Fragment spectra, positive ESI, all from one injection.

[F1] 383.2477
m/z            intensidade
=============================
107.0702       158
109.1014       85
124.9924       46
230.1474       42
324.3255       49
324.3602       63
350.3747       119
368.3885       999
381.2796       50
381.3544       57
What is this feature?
Best ion formula, uncertain: C18H39O6S+. A better scan would help confirm this. Some main peaks are unassigned, so the spectrum may be mixed. It comes off at 7.1 min.

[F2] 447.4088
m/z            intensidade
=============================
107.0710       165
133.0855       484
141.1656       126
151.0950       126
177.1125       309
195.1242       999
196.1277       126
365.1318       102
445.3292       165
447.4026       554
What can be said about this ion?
Best ion formula, uncertain: C26H55O5+. It comes off at 8.6 min.

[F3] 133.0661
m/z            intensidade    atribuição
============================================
89.0416        64
90.0482        77
91.0526        147            C7H7+ (loss of C2H2O)
102.0467       74
103.0534       135            C8H7+ (loss of CH2O)
115.0599       70
117.0332       80             C8H5O+ (loss of CH4)
118.0402       288
119.0465       77
133.0640       999            precursor
What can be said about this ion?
Likely formula C9H8O ([M+H]+, ion C9H9O+). Estimated probability 0.90. It comes off at 7.2 min.
Ranked candidates for C9H8O [M+H]+: 1-Eth-1-ynyl-4-methoxybenzene, C#Cc1ccc(OC)cc1 0.34 | none of these 0.66

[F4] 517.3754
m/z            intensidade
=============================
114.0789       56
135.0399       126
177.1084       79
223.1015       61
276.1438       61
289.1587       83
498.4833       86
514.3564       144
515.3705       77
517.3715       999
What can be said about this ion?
Best ion formula, uncertain: C26H54NaO8+. Another ion of the same compound would help confirm this. It comes off at 6.5 min.

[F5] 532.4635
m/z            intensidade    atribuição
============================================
88.0483        95
119.0889       106
141.1120       84
199.1716       77
227.2005       999            C14H27O2+
228.2017       239
255.2317       197            C16H31O2+
263.1930       88
529.4294       162
532.4711       193            precursor
Best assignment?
Best ion formula, uncertain: C32H63NNaO3+. Another ion of the same compound would help confirm this. Estimated probability 0.70. It comes off at 9.5 min.

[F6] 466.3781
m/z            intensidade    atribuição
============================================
177.1106       42
196.1246       42
255.2310       999            C16H31O2+
256.2346       191
283.1807       31
319.2859       36
449.3486       154            C24H49O7+ (loss of NH3)
450.3488       57
464.3305       60
466.3824       69
Best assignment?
Tentatively CCCCCCCCCCCCCC(=O)OCCOCCOCCOCCOCCO or a related isomer (C24H48O7, [M+NH4]+). Estimated probability 0.61. It comes off at 7.0 min.
Ranked candidates for C24H48O7 [M+NH4]+: CCCCCCCCCCCCCC(=O)OCCOCCOCCOCCOCCO 0.61 | none of these 0.39

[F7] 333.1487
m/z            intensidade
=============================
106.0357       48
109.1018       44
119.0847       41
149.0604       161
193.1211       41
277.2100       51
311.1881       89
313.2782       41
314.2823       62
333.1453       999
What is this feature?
Best ion formula, uncertain: C20H22NaO3+. Another ion of the same compound would help confirm this. It comes off at 7.1 min.

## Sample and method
Organism: Homo sapiens
MS platform: maXis
Run details: material: skin swab
Dataset: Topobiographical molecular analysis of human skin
